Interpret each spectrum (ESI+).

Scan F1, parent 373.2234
strong (>30%): 211.1699 [C13H23O2+] 193.1588 [C13H21O+]
medium (5-30%): 135.1176 [C10H15+] 133.1023 [C10H13+] 175.1517 151.1492 [C11H19+] 212.1738 123.0804 [C8H11O+] 109.0995 179.0691 149.0575 121.0997 95.0871
weak (<5%): 99.0809 [C6H11O+] 136.1227 176.1485 137.0963 152.1507
Annotation?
Ion formula probably C19H33O7+. A better scan would help confirm this. Eluted at 3.0 min.

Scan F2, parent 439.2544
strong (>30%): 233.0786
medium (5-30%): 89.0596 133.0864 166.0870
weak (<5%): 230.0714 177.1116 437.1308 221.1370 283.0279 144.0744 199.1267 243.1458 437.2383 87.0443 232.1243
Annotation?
By mass alone: 166.0870 C9H12NO2+, 133.0864 C6H13O3+, 89.0596 C4H9O2+. Possible markers: 89.0596 (polyethylene glycol unit). Eluted at 3.2 min.

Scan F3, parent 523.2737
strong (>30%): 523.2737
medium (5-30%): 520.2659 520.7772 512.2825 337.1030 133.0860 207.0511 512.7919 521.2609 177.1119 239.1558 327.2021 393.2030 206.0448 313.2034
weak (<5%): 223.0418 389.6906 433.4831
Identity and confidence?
Ion formula probably C22H44NaO12+. This ion alone may not settle the call. Eluted at 3.0 min.

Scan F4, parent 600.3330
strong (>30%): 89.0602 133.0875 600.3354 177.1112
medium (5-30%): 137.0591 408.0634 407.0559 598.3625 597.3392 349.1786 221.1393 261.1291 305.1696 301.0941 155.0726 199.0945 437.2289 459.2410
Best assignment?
By mass alone: 89.0602 C4H9O2+. Possible markers: 89.0602 (polyethylene glycol unit). Eluted at 3.2 min.

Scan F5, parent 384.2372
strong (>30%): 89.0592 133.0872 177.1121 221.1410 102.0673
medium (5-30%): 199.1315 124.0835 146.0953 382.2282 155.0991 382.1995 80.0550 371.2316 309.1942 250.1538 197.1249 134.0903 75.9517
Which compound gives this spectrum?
Ion formula probably C20H34NO6+. A better scan would help confirm this. Eluted at 3.1 min.

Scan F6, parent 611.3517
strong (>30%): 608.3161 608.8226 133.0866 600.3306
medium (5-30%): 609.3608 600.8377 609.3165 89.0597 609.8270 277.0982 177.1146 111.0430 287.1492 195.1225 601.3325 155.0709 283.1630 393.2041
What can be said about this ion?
By mass alone: 155.0709 C8H11O3+, 89.0597 C4H9O2+. Possible markers: 89.0597 (polyethylene glycol unit). Eluted at 3.2 min.

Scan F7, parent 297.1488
strong (>30%): 133.0644 [C9H9O+] 107.0483 [C7H7O+]
medium (5-30%): 297.1520 [C19H21O3+ precursor] 267.1821 191.1083 119.0854 [C9H11+] 149.0932 109.0681 209.1099 295.1498 259.0687 107.0830 285.0639 245.1753 202.9107 189.9915 144.1112 168.0577
Best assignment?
C19H21O3+; most likely C19H20O3 as [M+H]+. No structure assigned. Eluted at 3.1 min.
Ranked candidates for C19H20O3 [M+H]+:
  1,7-bis(4-hydroxyphenyl)-6-hepten-3-one, O=C(CCC=Cc1ccc(O)cc1)CCc1ccc(O)cc1 22%
  other 78%

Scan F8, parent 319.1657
strong (>30%): 166.0867 [C9H12NO2+] 148.0758 [C9H10NO+] 301.1518 194.0806 [C10H12NO3+] 319.1627 [C17H23N2O4+ precursor]
medium (5-30%): 291.1707 [C16H23N2O3+] 302.1548 273.1584 151.0667 132.0803 [C9H10N+] 299.1388 195.0845 292.1768 194.0494 124.0763 [C7H10NO+] 134.0617 317.1291 243.1232
Annotation?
The ion is C17H23N2O4+. A better scan would help confirm this. Eluted at 3.2 min.

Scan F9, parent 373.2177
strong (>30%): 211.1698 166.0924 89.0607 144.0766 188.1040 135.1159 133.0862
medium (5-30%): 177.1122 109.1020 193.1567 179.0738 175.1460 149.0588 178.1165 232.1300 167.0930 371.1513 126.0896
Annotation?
By mass alone: 144.0766 C5H10N3O2+, 133.0862 C6H13O3+. Possible markers: 133.0862 (polyethylene glycol unit). Eluted at 3.0 min.

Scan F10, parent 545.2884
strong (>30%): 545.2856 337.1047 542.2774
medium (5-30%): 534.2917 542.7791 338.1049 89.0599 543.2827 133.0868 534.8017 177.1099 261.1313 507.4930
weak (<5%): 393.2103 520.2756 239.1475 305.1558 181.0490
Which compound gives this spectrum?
By mass alone: 89.0599 C4H9O2+. Possible markers: 89.0599 (polyethylene glycol unit). Eluted at 3.1 min.

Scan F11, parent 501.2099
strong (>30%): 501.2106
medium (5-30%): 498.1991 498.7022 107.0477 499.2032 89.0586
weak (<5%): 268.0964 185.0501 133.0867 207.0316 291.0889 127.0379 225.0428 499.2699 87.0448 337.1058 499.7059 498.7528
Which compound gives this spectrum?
Ion formula probably C25H34NaO9+. A better scan would help confirm this. Eluted at 3.0 min.

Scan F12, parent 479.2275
strong (>30%): 107.0490 [C7H7O+] 281.1539 [C19H21O2+] 187.1120 [C13H15O+]
medium (5-30%): 133.0654 [C9H9O+] 299.1650 [C19H23O3+] 282.1558 149.0606 [C9H9O2+] 317.1747 [C19H25O4+] 145.0661 161.0953 [C11H13O+] 147.0809 [C10H11O+] 188.1149 305.1539 121.0675 108.0539
weak (<5%): 85.0293 [C4H5O2+] 134.0712 389.1703
Identity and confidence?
[M+H]+ of C25H34O9; a weak lead is OCC1OC(OC(CCc2ccc(O)cc2)CC(O)CCc2ccc(O)cc2)C(O)C(O)C1O or something close to it. Class: Diarylheptanoids. Eluted at 3.0 min.
Ranked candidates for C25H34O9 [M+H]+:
  OCC1OC(OC(CCc2ccc(O)cc2)CC(O)CCc2ccc(O)cc2)C(O)C(O)C1O 32%
  OCC1OC(OC(CCc2ccc(O)cc2)C(O)CCCc2ccc(O)cc2)C(O)C(O)C1O 4%
  other 64%

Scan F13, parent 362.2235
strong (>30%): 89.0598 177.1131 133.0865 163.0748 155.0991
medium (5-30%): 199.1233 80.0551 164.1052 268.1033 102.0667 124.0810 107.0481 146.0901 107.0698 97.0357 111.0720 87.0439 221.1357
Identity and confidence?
By mass alone: 133.0865 C6H13O3+, 107.0698 C4H11O3+, 102.0667 C3H8N3O+, 89.0598 C4H9O2+, 87.0439 C4H7O2+. Possible markers: 133.0865 (polyethylene glycol unit), 89.0598 (polyethylene glycol unit). Eluted at 3.0 min.

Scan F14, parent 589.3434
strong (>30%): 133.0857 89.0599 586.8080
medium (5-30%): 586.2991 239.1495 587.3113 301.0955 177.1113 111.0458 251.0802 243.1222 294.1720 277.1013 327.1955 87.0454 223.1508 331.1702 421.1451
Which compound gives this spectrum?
Ion formula probably C26H53O14+. Eluted at 3.2 min.

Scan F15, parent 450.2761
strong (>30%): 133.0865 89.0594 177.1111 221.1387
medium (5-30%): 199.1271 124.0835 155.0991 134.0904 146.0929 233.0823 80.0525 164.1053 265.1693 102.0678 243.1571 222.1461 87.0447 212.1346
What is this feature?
By mass alone: 146.0929 C5H12N3O2+, 133.0865 C6H13O3+, 89.0594 C4H9O2+, 87.0447 C4H7O2+. Possible markers: 133.0865 (polyethylene glycol unit), 89.0594 (polyethylene glycol unit). Eluted at 3.2 min.

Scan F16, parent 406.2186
strong (>30%): 406.2193 [C20H33NNaO6+ precursor]
medium (5-30%): 89.0608 [C4H9O2+] 133.0884 [C9H11N+•] 144.0784 [C8H11NNa+] 404.2117 166.0915
weak (<5%): 188.1089 403.7143 163.0760 [C10H11O2+] 210.1164 232.1343 [C14H18NO2+] 221.1147 [C11H18NaO3+] 263.0844 261.0984 [C12H16NNaO4+•] 373.7203 395.2220 134.0894 149.0608 [C9H9O2+]
Identity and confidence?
Ion formula probably C20H33NNaO6+. This ion alone may not settle the call. Eluted at 3.1 min.

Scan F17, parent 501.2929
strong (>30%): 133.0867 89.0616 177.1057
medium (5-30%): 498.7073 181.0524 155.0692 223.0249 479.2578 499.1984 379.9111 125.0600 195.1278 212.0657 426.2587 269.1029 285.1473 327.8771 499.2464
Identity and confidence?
Ion formula probably C22H45O12+. A better scan would help confirm this. Eluted at 3.0 min.

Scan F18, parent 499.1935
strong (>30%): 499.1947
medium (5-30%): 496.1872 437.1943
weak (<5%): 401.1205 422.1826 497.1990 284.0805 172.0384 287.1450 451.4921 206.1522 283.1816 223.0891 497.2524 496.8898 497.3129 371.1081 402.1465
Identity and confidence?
Ion formula probably C25H32NaO9+. This ion alone may not settle the call. Eluted at 3.1 min.

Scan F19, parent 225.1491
strong (>30%): 207.1374 [C13H19O2+] 225.1474 [C13H21O3+ precursor] 137.0978
medium (5-30%): 208.1418 121.0602 99.0432 [C5H7O2+] 194.0934 189.0613 155.1091 139.1081 207.1098 184.9659 207.0839 165.0664 166.1340 189.1223 85.0622 93.0693 [C7H9+]
Best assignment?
Ion formula probably C13H21O3+. Eluted at 3.0 min.

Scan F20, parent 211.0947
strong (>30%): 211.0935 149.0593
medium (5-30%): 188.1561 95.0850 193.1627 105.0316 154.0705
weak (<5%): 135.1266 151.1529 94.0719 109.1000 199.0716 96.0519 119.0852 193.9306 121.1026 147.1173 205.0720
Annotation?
Ion formula probably C9H16NaO4+. A better scan would help confirm this. Eluted at 3.0 min.

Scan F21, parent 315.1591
strong (>30%): 149.0593 [C9H9O2+]
medium (5-30%): 107.0487 [C7H7O+] 133.0639 150.0626 105.0349
weak (<5%): 191.1081
What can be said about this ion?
C19H23O4+; most likely C19H22O4 as [M+H]+. No structure assigned. A better scan would help confirm this. Eluted at 3.1 min.
Ranked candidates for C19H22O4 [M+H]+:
  Oc1ccc2cc1-c1cc(ccc1O)CCC(O)CC(O)CC2 25%
  other 75%

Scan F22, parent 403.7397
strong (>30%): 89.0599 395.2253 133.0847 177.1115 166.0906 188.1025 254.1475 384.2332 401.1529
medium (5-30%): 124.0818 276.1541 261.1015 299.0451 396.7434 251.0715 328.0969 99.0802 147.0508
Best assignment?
By mass alone: 99.0802 C6H11O+, 89.0599 C4H9O2+. Possible markers: 89.0599 (polyethylene glycol unit). Eluted at 3.1 min.

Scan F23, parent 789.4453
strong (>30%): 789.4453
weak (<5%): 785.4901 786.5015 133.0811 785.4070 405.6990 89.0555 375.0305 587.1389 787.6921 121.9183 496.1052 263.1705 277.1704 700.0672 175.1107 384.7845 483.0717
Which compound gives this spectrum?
Ion formula probably C34H70NaO18+. This ion alone may not settle the call. Eluted at 3.0 min.

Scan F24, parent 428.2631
strong (>30%): 89.0592 [C4H9O2+] 133.0867 [C6H13O3+] 177.1142 [C11H15NO+•] 155.0983
medium (5-30%): 221.1389 [C10H21O5+] 199.1257 273.0714 124.0801 178.1154 168.1040 131.0718 210.1152 87.0452 80.0543 175.0968 [C8H15O4+] 111.0744 146.0928 265.1612
Which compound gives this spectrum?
Ion formula probably C22H38NO7+. A better scan would help confirm this. Eluted at 3.1 min.

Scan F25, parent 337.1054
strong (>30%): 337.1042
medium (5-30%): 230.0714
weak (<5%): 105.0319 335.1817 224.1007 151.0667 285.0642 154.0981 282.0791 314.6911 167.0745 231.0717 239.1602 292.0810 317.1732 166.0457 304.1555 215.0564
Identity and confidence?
Ion formula probably C18H18NaO5+. A better scan would help confirm this. Eluted at 3.2 min.

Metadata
Source: Homo sapiens
MS platform: maXis
Material: feces
Project: Danone fermentation study
Tags: fecal, fermentation, fermented foods
Repository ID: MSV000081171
